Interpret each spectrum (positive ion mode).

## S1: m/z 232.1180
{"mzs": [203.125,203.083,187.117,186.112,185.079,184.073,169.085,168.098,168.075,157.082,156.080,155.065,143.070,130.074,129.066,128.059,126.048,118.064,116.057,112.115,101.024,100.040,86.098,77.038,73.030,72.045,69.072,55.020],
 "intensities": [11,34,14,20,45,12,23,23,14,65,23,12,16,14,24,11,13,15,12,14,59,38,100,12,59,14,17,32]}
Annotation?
[M+H]+ of C10H17NO5; a weak lead is 2-(3-carboxypropanoylamino)-3-methylpentanoic acid, CCC(C)C(NC(=O)CCC(=O)O)C(=O)O or something close to it. Some main peaks are unassigned, so the spectrum may be mixed. RT 507 s.

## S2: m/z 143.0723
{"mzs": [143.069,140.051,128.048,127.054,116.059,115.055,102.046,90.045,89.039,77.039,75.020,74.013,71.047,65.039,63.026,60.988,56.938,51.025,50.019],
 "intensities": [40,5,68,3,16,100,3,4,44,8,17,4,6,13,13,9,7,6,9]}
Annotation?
By mass alone: 115.055 C9H7+, 89.039 C7H5+, 77.039 C6H5+, 65.039 C5H5+. Formula: undetermined. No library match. RT 509 s.

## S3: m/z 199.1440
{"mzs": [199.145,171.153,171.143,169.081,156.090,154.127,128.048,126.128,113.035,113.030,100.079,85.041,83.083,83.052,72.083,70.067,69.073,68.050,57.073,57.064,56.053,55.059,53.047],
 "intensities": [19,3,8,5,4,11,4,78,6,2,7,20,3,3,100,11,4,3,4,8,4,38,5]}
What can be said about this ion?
The ion is C10H19N2O2+. This scan alone may not settle the call. Some main peaks are unassigned, so the spectrum may be mixed. RT 509 s.

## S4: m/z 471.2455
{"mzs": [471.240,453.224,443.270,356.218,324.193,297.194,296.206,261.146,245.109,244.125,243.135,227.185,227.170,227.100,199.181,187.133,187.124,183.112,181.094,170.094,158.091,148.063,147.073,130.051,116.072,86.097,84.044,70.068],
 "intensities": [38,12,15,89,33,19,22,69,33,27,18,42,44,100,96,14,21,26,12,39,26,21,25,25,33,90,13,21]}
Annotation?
The ion is C21H35N4O8+. Likely class: Polypeptides. This scan alone may not settle the call. RT 510 s.
Fragment ions: 86.097 C5H12N+; 116.072 C5H10NO2+; 130.051 C5H8NO3+; 148.063 C8H8N2O+•; 181.094 C4H13N4O4+; 187.124 C12H15N2+; 187.133 C10H19O3+; 199.181 C11H23N2O+; 227.100 C5H15N4O6+; 243.135 C11H19N2O4+; 244.125 C19H16+•; 261.146 C11H21N2O5+; 324.193 C16H26N3O4+; 356.218 C17H30N3O5+

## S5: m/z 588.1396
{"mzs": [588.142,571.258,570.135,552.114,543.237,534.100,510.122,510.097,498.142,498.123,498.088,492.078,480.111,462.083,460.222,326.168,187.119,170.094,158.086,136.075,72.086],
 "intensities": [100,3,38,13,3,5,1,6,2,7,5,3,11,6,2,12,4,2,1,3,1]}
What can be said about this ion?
Tentatively Schaftoside, O=c1cc(-c2ccc(O)cc2)oc2c(C3OCC(O)C(O)C3O)c(O)c(C3OC(CO)C(O)C(O)C3O)c(O)c12 (C26H28O14, [M+Na]+). Likely class: Flavonoids. What was isolated is the M+1 isotope of that ion. RT 511 s.

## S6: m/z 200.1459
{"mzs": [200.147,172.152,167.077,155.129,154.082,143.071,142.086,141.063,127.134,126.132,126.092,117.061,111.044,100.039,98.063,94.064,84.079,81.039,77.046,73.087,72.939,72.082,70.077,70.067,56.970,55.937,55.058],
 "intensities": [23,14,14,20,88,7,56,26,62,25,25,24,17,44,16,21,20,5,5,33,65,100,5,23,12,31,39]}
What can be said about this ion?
Best ion formula, uncertain: C10H19N2O2+. What was isolated is the M+1 isotope of that ion. RT 511 s.

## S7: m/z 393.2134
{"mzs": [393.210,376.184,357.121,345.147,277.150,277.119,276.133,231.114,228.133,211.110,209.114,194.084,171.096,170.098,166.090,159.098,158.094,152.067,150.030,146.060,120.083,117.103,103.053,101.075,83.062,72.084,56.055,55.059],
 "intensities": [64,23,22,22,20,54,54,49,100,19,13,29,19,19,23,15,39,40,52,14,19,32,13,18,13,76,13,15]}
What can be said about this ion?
By mass alone: 117.103 C5H13N2O+. Formula: undetermined. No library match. RT 511 s.

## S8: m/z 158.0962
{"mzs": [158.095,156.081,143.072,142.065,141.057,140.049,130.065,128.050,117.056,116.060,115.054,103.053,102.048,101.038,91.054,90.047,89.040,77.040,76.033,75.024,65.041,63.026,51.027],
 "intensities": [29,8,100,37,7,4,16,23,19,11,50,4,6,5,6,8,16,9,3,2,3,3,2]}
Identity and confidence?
The ion is C11H12N+. RT 513 s.
Fragment ions: 89.040 C7H5+; 91.054 C7H7+; 101.038 C8H5+; 115.054 C9H7+; 128.050 C9H6N+; 130.065 C9H8N+; 142.065 C10H8N+; 158.095 C11H12N+ precursor

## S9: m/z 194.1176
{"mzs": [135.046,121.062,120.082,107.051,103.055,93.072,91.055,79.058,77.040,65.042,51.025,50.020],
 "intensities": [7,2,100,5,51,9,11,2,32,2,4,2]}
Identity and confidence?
Best ion formula, uncertain: C11H16NO2+. Another ion of the same compound would help confirm this. RT 514 s.
Fragment ions: 91.055 C7H7+; 103.055 C8H7+; 120.082 C8H10N+

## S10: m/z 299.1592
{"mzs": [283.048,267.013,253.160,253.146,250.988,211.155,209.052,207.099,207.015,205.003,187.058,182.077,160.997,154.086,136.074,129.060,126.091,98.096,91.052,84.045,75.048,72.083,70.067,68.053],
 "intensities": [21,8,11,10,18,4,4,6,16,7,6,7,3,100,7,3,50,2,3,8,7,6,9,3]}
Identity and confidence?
By mass alone: 84.045 C4H6NO+. Ranked ion formulas (unconfirmed): C14H23N2O5+ (36% of fragment height). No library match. RT 514 s.

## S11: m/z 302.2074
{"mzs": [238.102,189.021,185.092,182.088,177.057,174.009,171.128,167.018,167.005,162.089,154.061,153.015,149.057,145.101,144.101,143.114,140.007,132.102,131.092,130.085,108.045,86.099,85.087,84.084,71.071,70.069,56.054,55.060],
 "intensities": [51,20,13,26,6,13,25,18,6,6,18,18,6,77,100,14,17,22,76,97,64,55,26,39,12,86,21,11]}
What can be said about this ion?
Best ion formula, uncertain: C14H28N3O4+. This spectrum alone may not be enough to confirm it. RT 515 s.

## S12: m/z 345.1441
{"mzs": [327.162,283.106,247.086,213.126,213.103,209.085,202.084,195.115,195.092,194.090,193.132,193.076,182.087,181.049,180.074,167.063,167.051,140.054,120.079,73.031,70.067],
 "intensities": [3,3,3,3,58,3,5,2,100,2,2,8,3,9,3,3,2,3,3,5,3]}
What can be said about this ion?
Ion C18H21N2O5+, likely [M+H]+ of C18H20N2O5; structure open. RT 516 s.
Fragment ions: 193.076 C13H9N2+; 195.092 C13H11N2+; 213.103 C13H13N2O+
Candidates for C18H20N2O5 [M+H]+, with the chance of each: OC1COC(OCCc2nccc3c2[nH]c2ccccc23)C(O)C1O (in silico): 0.13; none of these: 0.87

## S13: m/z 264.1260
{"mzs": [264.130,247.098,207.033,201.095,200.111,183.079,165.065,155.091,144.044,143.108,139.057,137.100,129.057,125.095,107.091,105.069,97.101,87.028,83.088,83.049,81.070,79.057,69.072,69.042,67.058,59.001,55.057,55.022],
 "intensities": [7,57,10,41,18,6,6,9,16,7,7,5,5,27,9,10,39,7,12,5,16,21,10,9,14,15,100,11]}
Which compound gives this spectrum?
Ion C11H22NO4S+, likely [M+H]+ of C11H21NO4S; structure open. RT 517 s.

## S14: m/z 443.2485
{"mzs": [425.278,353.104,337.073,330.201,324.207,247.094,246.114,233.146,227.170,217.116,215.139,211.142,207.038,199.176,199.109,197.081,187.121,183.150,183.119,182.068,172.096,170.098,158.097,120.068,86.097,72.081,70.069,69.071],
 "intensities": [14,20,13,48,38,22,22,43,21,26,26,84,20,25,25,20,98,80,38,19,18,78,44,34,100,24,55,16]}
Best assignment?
By mass alone: 170.098 C12H12N+, 158.097 C11H12N+, 86.097 C5H12N+, 72.081 C4H10N+. Formula: undetermined. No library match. RT 517 s.

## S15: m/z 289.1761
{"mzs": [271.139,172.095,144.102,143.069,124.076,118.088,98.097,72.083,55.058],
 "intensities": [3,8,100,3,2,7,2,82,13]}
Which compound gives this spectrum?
Ion C13H25N2O5+, likely [M+H]+ of C13H24N2O5; structure open. Another ion of the same compound would help confirm this. RT 518 s.
Fragment ions: 144.102 C7H14NO2+

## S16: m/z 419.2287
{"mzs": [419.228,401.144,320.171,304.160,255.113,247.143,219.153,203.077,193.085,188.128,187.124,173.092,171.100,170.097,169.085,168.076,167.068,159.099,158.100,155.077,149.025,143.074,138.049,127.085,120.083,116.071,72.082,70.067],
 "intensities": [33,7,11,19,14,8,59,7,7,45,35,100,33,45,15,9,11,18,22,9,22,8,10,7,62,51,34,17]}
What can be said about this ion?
Ion C21H31N4O5+, likely [M+H]+ of C21H30N4O5; structure open. This scan alone may not settle the call. RT 518 s.
Fragment ions: 116.071 C5H10NO2+; 167.068 C7H9N3O2+•; 169.085 C7H11N3O2+•; 170.097 C12H12N+; 173.092 C7H13N2O3+; 187.124 C12H15N2+; 188.128 C9H18NO3+; 203.077 C6H11N4O4+; 255.113 C15H15N2O2+; 304.160 C20H20N2O+•; 419.228 C21H31N4O5+ precursor
Candidates for C21H30N4O5 [M+H]+, with the chance of each: CC(C)C(N)C(=O)NC(Cc1ccccc1)C(=O)NCC(=O)N1CCCC1C(=O)O (in silico): 0.16; none of these: 0.84

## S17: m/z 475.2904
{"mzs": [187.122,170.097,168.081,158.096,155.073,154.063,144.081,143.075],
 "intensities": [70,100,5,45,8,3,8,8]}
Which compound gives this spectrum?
By mass alone: 170.097 C12H12N+, 158.096 C11H12N+, 144.081 C10H10N+. Formula: undetermined. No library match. RT 518 s.

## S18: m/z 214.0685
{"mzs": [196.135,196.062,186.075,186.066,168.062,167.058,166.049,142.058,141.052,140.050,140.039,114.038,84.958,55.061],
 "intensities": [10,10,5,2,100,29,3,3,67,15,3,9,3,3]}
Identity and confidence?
The ion is C12H9N2O2+. What was isolated is the M+1 isotope of that ion. RT 519 s.

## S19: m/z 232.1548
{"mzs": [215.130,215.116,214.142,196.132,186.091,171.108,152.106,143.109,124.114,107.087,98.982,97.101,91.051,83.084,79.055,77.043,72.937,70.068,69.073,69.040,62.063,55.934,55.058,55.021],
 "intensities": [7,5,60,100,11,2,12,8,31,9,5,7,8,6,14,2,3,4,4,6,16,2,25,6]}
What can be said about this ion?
Best ion formula, uncertain: C11H22NO4+. This scan alone may not settle the call. RT 519 s.

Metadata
Source given for the study: vinegar
MS platform: Agilent 5977B,  TripleTOF5600
Material: commercial vinegar
Title: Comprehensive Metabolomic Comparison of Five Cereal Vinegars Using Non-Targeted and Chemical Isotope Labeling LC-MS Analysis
Keywords: GC-MS, LC-MS
